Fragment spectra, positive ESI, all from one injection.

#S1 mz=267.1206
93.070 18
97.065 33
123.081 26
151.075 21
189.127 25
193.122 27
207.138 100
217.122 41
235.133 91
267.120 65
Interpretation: Ion formula probably C12H20NaO5+. Elutes at 9.1 min.

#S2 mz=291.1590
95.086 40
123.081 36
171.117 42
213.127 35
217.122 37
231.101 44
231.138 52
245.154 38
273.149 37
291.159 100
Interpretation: Ion formula C17H23O4+; adduct and structure open. Elutes at 9.2 min.
Peak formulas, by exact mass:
  291.159: C17H23O4+ precursor
  273.149: C17H21O3+ loss of H2O
  245.154: C16H21O2+ loss of CH2O2
  217.122: C14H17O2+ loss of C3H6O2
  213.127: C15H17O+ loss of C2H6O3
  171.117: C13H15+
  95.086: C7H11+

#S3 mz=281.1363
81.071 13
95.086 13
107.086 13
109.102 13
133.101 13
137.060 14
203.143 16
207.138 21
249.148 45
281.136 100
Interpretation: Ion formula C13H22NaO5+; adduct and structure open. Another ion of the same compound would help confirm this. Elutes at 9.7 min.
Peak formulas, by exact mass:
  281.136: C13H22NaO5+ precursor
  137.060: C8H9O2+
  109.102: C8H13+
  107.086: C8H11+
  95.086: C7H11+
  81.071: C6H9+

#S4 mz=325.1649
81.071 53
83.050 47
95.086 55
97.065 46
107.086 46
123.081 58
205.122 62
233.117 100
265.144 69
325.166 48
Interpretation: C17H25O6+; most likely C17H24O6 as [M+H]+. No structure assigned. Elutes at 9.2 min.
Peak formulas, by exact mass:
  325.166: C17H25O6+ precursor
  265.144: C15H21O4+ loss of C2H4O2
  205.122: C13H17O2+
  107.086: C8H11+
  97.065: C6H9O+
  95.086: C7H11+
  83.050: C5H7O+
  81.071: C6H9+

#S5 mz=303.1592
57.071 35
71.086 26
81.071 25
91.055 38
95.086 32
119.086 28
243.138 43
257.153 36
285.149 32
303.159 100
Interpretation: Ion formula C18H23O4+; adduct and structure open. Elutes at 9.5 min.
Peak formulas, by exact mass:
  303.159: C18H23O4+ precursor
  285.149: C18H21O3+ loss of H2O
  257.153: C17H21O2+ loss of CH2O2
  119.086: C9H11+
  95.086: C7H11+
  91.055: C7H7+
  81.071: C6H9+
  71.086: C5H11+
  57.071: C4H9+

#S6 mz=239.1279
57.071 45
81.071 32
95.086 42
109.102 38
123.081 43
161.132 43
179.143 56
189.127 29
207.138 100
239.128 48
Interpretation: Ion formula C13H19O4+; adduct and structure open. Elutes at 10.2 min.
Peak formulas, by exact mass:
  239.128: C13H19O4+ precursor
  161.132: C12H17+ loss of CH2O4
  109.102: C8H13+
  95.086: C7H11+
  81.071: C6H9+
  57.071: C4H9+

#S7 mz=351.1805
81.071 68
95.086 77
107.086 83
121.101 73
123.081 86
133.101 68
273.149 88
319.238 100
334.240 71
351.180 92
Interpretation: Ion formula C19H27O6+; adduct and structure open. Elutes at 9.1 min.
Peak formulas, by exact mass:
  351.180: C19H27O6+ precursor
  273.149: C17H21O3+ loss of C2H6O3
  107.086: C8H11+
  95.086: C7H11+
  81.071: C6H9+

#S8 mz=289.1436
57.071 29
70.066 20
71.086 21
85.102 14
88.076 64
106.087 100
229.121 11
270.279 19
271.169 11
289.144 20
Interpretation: By mass alone: 106.087 C4H12NO2+, 88.076 C4H10NO+, 85.102 C6H13+, 71.086 C5H11+, 70.066 C4H8N+. Formula: undetermined. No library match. Elutes at 9.5 min.

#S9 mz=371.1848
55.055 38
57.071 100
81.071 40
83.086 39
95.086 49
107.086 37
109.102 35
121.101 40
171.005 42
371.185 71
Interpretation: Ion formula probably C20H28NaO5+. Elutes at 9.8 min.
Peak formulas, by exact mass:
  371.185: C20H28NaO5+ precursor
  109.102: C8H13+
  107.086: C8H11+
  95.086: C7H11+
  83.086: C6H11+
  81.071: C6H9+
  57.071: C4H9+
  55.055: C4H7+

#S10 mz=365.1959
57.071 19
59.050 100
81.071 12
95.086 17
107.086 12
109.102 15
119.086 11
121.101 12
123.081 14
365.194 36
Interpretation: C20H29O6+; most likely C20H28O6 as [M+H]+. No structure assigned. Elutes at 10.1 min.
Peak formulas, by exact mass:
  365.194: C20H29O6+ precursor
  119.086: C9H11+
  109.102: C8H13+
  107.086: C8H11+
  95.086: C7H11+
  81.071: C6H9+
  59.050: C3H7O+
  57.071: C4H9+

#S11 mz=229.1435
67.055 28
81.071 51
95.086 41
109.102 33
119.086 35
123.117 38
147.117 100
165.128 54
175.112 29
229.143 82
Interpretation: Likely the lipid FA 12:2;O2 (C12H20O4, [M+H]+). Elutes at 10.2 min.
Peak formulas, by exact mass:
  229.143: C12H21O4+ precursor
  175.112: C12H15O+ loss of 3 H2O
  165.128: C11H17O+ loss of CH2O2 + H2O
  147.117: C11H15+ loss of CH6O4
  123.117: C9H15+
  119.086: C9H11+
  109.102: C8H13+
  95.086: C7H11+
  81.071: C6H9+
  67.055: C5H7+

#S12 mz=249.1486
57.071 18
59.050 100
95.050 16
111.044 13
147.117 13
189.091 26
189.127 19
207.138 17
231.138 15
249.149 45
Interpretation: C15H21O3+; most likely C15H20O3 as [M+H]+. No structure assigned. Elutes at 9.1 min.
Peak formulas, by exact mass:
  249.149: C15H21O3+ precursor
  189.127: C13H17O+ loss of C2H4O2
  189.091: C12H13O2+ loss of C3H8O
  147.117: C11H15+
  111.044: C6H7O2+
  95.050: C6H7O+
  59.050: C3H7O+
  57.071: C4H9+

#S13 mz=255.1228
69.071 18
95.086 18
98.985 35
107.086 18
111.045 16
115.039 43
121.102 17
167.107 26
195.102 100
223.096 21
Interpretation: C13H19O5+; most likely C13H18O5 as [M+H]+. No structure assigned. Elutes at 9.9 min.
Peak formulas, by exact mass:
  223.096: C12H15O4+ loss of CH4O
  195.102: C11H15O3+ loss of C2H4O2
  167.107: C10H15O2+ loss of C3H4O3
  115.039: C5H7O3+
  111.045: C6H7O2+
  107.086: C8H11+
  95.086: C7H11+
  69.071: C5H9+

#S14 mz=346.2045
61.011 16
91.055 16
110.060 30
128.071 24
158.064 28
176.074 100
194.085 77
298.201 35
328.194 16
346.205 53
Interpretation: Ion formula probably C17H32NO4S+. Elutes at 8.9 min.
Peak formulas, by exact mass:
  346.205: C17H32NO4S+ precursor
  328.194: C17H30NO3S+ loss of H2O
  194.085: C7H16NO3S+
  176.074: C7H14NO2S+
  158.064: C7H12NOS+
  128.071: C6H10NO2+
  110.060: C6H8NO+
  91.055: C7H7+
  61.011: C2H5S+

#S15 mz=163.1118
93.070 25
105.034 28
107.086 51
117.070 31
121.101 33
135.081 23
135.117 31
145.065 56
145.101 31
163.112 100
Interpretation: Ion formula C11H15O+; adduct and structure open. Elutes at 9.7 min.
Peak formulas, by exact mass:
  163.112: C11H15O+ precursor
  145.101: C11H13+ loss of H2O
  135.117: C10H15+ loss of CO
  135.081: C9H11O+ loss of C2H4
  117.070: C9H9+ loss of C2H6O
  107.086: C8H11+ loss of C3H4O
  105.034: C7H5O+ loss of C4H10
  93.070: C7H9+ loss of C4H6O

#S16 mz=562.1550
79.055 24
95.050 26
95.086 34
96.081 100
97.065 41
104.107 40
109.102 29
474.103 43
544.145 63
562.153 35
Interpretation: Precursor loses H2O to 544.145. Candidate ion formulas, none certain: C26H28NO13+ (score 0.85, explains 96%). If C26H28NO13+: fragment formulas: 544.145 C26H26NO12+, 474.103 C22H20NO11+, 109.102 C8H13+, 104.107 C5H14NO+, 97.065 C6H9O+, 96.081 C6H10N+, 95.086 C7H11+, 95.050 C6H7O+, 79.055 C6H7+. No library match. Elutes at 9.5 min.

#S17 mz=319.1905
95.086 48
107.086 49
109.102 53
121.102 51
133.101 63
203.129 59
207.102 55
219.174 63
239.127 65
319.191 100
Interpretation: Ion formula C19H27O4+; adduct and structure open. Elutes at 10.1 min.
Peak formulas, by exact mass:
  319.191: C19H27O4+ precursor
  219.174: C15H23O+
  207.102: C12H15O3+
  203.129: C10H19O4+
  109.102: C8H13+
  107.086: C8H11+
  95.086: C7H11+

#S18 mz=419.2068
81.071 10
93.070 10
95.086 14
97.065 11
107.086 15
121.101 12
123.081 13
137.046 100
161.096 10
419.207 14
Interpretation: Ion formula probably C23H31O7+. Elutes at 9.3 min.
Peak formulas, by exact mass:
  419.207: C23H31O7+ precursor
  161.096: C11H13O+
  137.046: C4H9O5+
  107.086: C8H11+
  97.065: C6H9O+
  95.086: C7H11+
  93.070: C7H9+
  81.071: C6H9+

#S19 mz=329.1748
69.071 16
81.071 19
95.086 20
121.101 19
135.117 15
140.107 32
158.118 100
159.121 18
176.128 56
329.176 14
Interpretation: Ion formula probably C20H25O4+. Much of the strong signal is not assigned to this ion. Elutes at 9.6 min.

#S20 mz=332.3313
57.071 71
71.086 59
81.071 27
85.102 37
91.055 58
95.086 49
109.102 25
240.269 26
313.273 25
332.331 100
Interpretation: [M]+ of C23H42N; probably Benzyl-dimethyl-tetradecylammonium, CCCCCCCCCCCCCC[N+](C)(C)Cc1ccccc1 or a near isomer. Elutes at 10.1 min.
Structure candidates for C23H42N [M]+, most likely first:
  Benzyl-dimethyl-tetradecylammonium, CCCCCCCCCCCCCC[N+](C)(C)Cc1ccccc1 87%
  none of these 13%
Peak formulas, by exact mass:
  332.331: C23H42N+ precursor
  240.269: C16H34N+ loss of C7H8
  109.102: C8H13+
  95.086: C7H11+
  91.055: C7H7+
  85.102: C6H13+
  81.071: C6H9+
  71.086: C5H11+
  57.071: C4H9+

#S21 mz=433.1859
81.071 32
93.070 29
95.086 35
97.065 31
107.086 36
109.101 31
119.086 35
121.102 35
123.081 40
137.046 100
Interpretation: Ion formula probably C23H29O8+. Elutes at 8.9 min.
Peak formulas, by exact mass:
  119.086: C9H11+
  109.101: C8H13+
  107.086: C8H11+
  97.065: C6H9O+
  95.086: C7H11+
  93.070: C7H9+
  81.071: C6H9+

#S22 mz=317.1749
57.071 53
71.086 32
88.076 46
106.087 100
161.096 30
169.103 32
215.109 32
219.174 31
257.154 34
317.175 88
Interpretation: Precursor loses C2H4O2 to 257.154. By mass alone: 106.087 C4H12NO2+, 88.076 C4H10NO+, 71.086 C5H11+. Formula: undetermined. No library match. Elutes at 10.1 min.

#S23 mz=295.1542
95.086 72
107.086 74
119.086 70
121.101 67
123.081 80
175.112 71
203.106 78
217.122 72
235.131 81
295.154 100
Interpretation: C16H23O5+; most likely C16H22O5 as [M+H]+. No structure assigned. Elutes at 8.9 min.
Peak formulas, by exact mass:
  295.154: C16H23O5+ precursor
  217.122: C14H17O2+ loss of C2H6O3
  175.112: C12H15O+
  119.086: C9H11+
  107.086: C8H11+
  95.086: C7H11+

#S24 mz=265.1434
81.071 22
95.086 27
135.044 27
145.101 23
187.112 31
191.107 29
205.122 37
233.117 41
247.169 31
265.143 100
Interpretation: Ion formula C15H21O4+; adduct and structure open. Elutes at 9.7 min.
Peak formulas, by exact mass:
  265.143: C15H21O4+ precursor
  205.122: C13H17O2+ loss of C2H4O2
  191.107: C12H15O2+ loss of C3H6O2
  187.112: C13H15O+ loss of C2H6O3
  145.101: C11H13+
  135.044: C8H7O2+
  95.086: C7H11+
  81.071: C6H9+

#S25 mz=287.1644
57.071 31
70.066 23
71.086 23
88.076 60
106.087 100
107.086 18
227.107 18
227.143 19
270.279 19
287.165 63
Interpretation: Precursor loses C2H4O2 to 227.143. By mass alone: 107.086 C8H11+, 106.087 C4H12NO2+, 88.076 C4H10NO+, 71.086 C5H11+, 70.066 C4H8N+. Formula: undetermined. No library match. Elutes at 9.5 min.

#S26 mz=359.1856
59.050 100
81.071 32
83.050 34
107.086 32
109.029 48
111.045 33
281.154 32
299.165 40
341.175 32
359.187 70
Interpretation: C21H27O5+; most likely C21H26O5 as [M+H]+. No structure assigned. Elutes at 9.4 min.
Peak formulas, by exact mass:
  359.187: C21H27O5+ precursor
  341.175: C21H25O4+ loss of H2O
  299.165: C19H23O3+ loss of C2H4O2
  281.154: C19H21O2+ loss of C2H6O3
  111.045: C6H7O2+
  109.029: C6H5O2+
  107.086: C8H11+
  83.050: C5H7O+
  81.071: C6H9+
  59.050: C3H7O+

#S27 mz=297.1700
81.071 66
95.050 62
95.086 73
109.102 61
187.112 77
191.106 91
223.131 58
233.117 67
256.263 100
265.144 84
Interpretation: C16H25O5+; most likely C16H24O5 as [M+H]+. No structure assigned. Elutes at 9.7 min.
Peak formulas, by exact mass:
  265.144: C15H21O4+ loss of CH4O
  191.106: C12H15O2+
  187.112: C13H15O+
  109.102: C8H13+
  95.086: C7H11+
  95.050: C6H7O+
  81.071: C6H9+

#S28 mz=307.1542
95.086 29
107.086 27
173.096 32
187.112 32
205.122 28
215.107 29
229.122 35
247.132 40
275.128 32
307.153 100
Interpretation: Ion formula C17H23O5+; adduct and structure open. Elutes at 9.0 min.
Peak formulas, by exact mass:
  307.153: C17H23O5+ precursor
  275.128: C16H19O4+ loss of CH4O
  215.107: C14H15O2+ loss of C3H8O3
  205.122: C13H17O2+
  187.112: C13H15O+
  173.096: C12H13O+
  107.086: C8H11+
  95.086: C7H11+

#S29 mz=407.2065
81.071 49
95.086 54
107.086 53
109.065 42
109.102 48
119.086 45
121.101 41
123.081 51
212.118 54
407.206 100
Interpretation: C22H31O7+; most likely C22H30O7 as [M+H]+. No structure assigned. Elutes at 9.7 min.
Peak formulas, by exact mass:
  407.206: C22H31O7+ precursor
  119.086: C9H11+
  109.102: C8H13+
  109.065: C7H9O+
  107.086: C8H11+
  95.086: C7H11+
  81.071: C6H9+

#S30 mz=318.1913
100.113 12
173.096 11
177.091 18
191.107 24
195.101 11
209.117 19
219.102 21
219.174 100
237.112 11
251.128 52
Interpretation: Ion formula probably C15H28NO6+. Elutes at 9.1 min.

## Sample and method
Source given for the study: environmental samples
Preparation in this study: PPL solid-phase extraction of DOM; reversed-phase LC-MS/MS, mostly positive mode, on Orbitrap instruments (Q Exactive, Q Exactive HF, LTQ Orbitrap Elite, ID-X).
Method: laboratory 12
Material: algae extract 15% in marine DOM
Extract: PPL solid-phase extraction
Dataset: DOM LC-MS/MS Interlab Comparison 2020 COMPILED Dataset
